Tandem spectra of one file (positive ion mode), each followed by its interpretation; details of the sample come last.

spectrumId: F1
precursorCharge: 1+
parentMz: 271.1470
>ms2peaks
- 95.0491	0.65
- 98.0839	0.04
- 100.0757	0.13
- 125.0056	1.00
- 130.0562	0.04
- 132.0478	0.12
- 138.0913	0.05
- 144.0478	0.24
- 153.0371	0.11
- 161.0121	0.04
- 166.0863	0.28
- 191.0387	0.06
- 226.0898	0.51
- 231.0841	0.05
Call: Neutral losses: C2H7N to 226.0898. Candidate ion formulas, none certain: C13H23N2O2S+ (score 0.52, explains 88%). Top candidate: [M+H]+ of C13H22N2O2S. Assuming C13H23N2O2S+: peaks explained: 226.0898 C11H16NO2S+, 166.0863 C9H12NO2+, 153.0371 C8H9OS+, 144.0478 C6H10NOS+, 138.0913 C8H12NO+, 132.0478 C5H10NOS+, 125.0056 C6H5OS+, 100.0757 C5H10NO+, 95.0491 C6H7O+. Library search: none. tR 0.3 min.

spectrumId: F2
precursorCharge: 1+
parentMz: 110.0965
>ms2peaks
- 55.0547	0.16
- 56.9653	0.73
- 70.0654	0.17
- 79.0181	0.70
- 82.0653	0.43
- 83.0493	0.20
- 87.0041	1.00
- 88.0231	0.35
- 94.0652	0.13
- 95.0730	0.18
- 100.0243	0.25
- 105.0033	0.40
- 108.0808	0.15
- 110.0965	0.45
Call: Ion C7H12N+, likely [M+H]+ of C7H11N; structure open. Some main peaks are unassigned, so the spectrum may be mixed. tR 0.5 min.

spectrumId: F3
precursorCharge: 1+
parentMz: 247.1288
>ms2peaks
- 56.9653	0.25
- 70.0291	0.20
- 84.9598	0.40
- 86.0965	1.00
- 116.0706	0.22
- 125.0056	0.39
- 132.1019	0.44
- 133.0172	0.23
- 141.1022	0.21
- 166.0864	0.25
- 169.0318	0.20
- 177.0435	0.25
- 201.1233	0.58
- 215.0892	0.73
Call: Ion C10H19N2O5+, likely [M+H]+ of C10H18N2O5; structure open. (p = 0.79). tR 0.5 min.
Peak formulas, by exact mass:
  201.1233 C9H17N2O3+ (CH2O2 lost)
  166.0864 C9H12NO2+ (CH7NO3 lost)
  141.1022 C7H13N2O+ (C3H6O4 lost)
  132.1019 C6H14NO2+ (C4H5NO3 lost)
  116.0706 C5H10NO2+ (C5H9NO3 lost)
  86.0965 C5H12N+ (C5H7NO5 lost)
  70.0291 C3H4NO+ (C7H15NO4 lost)
Candidates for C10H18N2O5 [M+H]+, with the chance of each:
  aspartylleucine, CC(C)CC(NC(=O)C(N)CC(=O)O)C(=O)O, p=15%
  Asp-Ile, CCC(C)C(NC(=O)C(N)CC(=O)O)C(=O)O, p=8%
  Leu-Asp, CC(C)CC(N)C(=O)NC(CC(=O)O)C(=O)O, p=4%
  2-[(2-amino-3-carboxypropanoyl)amino]hexanoic acid, CCCCC(NC(=O)C(N)CC(=O)O)C(=O)O, p=4%
  beta-Aspartylleucine, CC(C)CC(NC(=O)CC(N)C(=O)O)C(=O)O, p=4%
  other, p=65%

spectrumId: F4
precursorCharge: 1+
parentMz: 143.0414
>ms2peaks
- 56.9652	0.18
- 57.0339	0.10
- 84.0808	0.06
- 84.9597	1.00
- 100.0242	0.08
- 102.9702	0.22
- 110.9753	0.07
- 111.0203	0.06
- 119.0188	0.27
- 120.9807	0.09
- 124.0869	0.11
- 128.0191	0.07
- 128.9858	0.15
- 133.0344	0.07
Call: Formula: undetermined. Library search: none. tR 0.3 min.

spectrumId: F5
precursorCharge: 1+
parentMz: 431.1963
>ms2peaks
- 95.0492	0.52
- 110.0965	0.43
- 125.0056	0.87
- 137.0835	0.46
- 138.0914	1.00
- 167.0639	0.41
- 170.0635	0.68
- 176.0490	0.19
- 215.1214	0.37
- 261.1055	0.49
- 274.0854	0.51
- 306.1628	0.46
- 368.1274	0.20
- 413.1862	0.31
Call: Neutral losses: H2O to 413.1862. Small ions: 138.0914 C8H12NO+, 110.0965 C7H12N+, 95.0492 C6H7O+. Candidate ion formulas, none certain: C18H31N4O6S+ (score 0.23, explains 94%). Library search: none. tR 0.5 min.

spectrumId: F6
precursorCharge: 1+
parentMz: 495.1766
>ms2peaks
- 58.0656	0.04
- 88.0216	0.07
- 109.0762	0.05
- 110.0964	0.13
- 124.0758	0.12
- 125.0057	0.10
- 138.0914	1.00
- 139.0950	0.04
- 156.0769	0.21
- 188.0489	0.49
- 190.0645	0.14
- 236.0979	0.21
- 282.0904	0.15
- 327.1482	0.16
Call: Small ions: 138.0914 C8H12NO+, 124.0758 C7H10NO+, 110.0964 C7H12N+, 109.0762 C6H9N2+. Formula: undetermined. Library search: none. tR 0.5 min.

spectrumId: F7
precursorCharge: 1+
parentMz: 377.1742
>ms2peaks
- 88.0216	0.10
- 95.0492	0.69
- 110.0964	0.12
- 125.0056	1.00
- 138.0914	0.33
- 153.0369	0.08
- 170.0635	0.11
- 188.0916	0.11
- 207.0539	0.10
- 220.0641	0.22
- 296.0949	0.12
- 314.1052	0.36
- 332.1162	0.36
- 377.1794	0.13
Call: Neutral losses: C2H7N to 332.1162. Candidate ion formulas, none certain: C16H29N2O6S+ (score 0.55, explains 90%). Top candidate: [M+H]+ of C16H28N2O6S. Assuming C16H29N2O6S+: main product ions: 332.1162 C14H22NO6S+, 314.1052 C14H20NO5S+, 296.0949 C14H18NO4S+, 220.0641 C8H14NO4S+, 188.0916 C8H14NO4+, 170.0635 C8H12NOS+, 153.0369 C8H9OS+, 138.0914 C8H12NO+, 125.0056 C6H5OS+, 110.0964 C7H12N+, 95.0492 C6H7O+, 88.0216 C3H6NS+. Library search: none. tR 0.4 min.

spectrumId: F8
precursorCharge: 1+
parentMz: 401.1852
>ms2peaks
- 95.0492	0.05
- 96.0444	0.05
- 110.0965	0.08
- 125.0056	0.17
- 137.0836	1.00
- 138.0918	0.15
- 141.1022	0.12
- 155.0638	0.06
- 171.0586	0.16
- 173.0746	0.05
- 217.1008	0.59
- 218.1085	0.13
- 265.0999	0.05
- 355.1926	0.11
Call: Small ions: 141.1022 C7H13N2O+, 138.0918 C8H12NO+, 110.0965 C7H12N+, 96.0444 C5H6NO+. Candidate ion formulas, none certain: C17H29N4O5S+ (score 0.10, explains 100%). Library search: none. tR 0.5 min.

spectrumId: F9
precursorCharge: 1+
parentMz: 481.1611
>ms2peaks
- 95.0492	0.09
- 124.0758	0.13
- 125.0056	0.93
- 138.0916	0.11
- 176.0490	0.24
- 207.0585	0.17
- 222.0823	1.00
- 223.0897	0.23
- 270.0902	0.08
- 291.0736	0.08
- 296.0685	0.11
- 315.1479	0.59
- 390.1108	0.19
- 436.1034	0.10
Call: Small ions: 138.0916 C8H12NO+, 124.0758 C7H10NO+, 95.0492 C6H7O+. Formula: undetermined. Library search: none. tR 0.5 min.

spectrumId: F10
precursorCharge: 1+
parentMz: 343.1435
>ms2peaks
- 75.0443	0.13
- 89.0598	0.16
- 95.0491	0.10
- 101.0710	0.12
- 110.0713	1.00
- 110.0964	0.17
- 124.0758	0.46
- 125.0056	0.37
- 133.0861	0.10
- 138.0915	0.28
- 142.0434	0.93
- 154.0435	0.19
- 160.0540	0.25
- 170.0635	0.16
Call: Small ions: 138.0915 C8H12NO+, 124.0758 C7H10NO+, 110.0964 C7H12N+, 101.0710 C4H9N2O+, 95.0491 C6H7O+, 89.0598 C4H9O2+, 75.0443 C3H7O2+. Candidate ion formulas, none certain: C14H23N4O4S+ (score 0.17, explains 100%). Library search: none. tR 0.5 min.

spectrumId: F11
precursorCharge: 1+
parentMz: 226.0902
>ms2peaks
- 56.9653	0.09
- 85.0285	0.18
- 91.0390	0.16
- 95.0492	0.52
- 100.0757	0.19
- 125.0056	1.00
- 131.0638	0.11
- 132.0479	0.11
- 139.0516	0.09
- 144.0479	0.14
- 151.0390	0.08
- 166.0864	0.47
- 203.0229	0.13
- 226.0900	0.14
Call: Ion formula probably C11H16NO2S+. (p = 0.68). tR 0.6 min.
Peak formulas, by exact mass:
  226.0900 C11H16NO2S+ precursor
  166.0864 C9H12NO2+ (C2H4S lost)
  144.0479 C6H10NOS+ (C5H6O lost)
  132.0479 C5H10NOS+ (C6H6O lost)
  125.0056 C6H5OS+ (C5H11NO lost)
  100.0757 C5H10NO+ (C6H6OS lost)
  95.0492 C6H7O+ (C5H9NOS lost)
  85.0285 C4H5O2+ (C7H11NS lost)

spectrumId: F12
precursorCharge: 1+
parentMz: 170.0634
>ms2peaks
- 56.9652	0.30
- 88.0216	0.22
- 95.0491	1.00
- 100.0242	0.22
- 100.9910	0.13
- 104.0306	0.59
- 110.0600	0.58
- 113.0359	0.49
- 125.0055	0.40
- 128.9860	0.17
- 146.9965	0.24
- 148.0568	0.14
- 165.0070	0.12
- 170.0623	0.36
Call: Ion C8H12NOS+, likely [M+H]+ of C8H11NOS; structure open. tR 0.4 min.

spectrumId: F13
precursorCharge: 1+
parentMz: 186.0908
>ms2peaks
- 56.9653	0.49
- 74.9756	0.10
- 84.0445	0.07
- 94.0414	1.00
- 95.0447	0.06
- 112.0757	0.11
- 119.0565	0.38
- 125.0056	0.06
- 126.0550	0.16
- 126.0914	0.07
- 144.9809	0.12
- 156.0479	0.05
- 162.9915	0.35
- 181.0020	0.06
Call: Ion formula probably C12H12NO+. Another ion of the same compound would help confirm this. Some main peaks are unassigned, so the spectrum may be mixed. tR 0.5 min.

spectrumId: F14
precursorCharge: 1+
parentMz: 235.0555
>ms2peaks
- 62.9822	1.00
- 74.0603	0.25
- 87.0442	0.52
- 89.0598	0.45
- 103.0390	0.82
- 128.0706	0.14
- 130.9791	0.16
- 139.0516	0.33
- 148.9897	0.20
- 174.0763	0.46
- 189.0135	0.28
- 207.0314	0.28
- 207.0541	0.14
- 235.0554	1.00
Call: Neutral losses: C2H6O to 189.0135. Small ions: 103.0390 C4H7O3+, 74.0603 C3H8NO+. Formula: undetermined. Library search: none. tR 0.6 min.

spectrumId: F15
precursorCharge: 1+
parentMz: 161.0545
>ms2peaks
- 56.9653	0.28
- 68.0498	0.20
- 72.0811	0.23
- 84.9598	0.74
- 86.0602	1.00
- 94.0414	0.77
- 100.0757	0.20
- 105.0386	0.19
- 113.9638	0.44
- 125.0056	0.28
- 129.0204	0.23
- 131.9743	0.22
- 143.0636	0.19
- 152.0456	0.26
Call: Small ions: 86.0602 C4H8NO+. Formula: undetermined. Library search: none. tR 0.6 min.

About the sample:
Organism: Homo sapiens
Instrument: Q Exactive
Study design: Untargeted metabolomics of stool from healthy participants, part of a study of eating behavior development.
Clinical group: healthy
Method: C18 RP-UHPLC, Q Exactive, positive mode
Extract: ethanol-water (9:1)
Material: stool
Dataset: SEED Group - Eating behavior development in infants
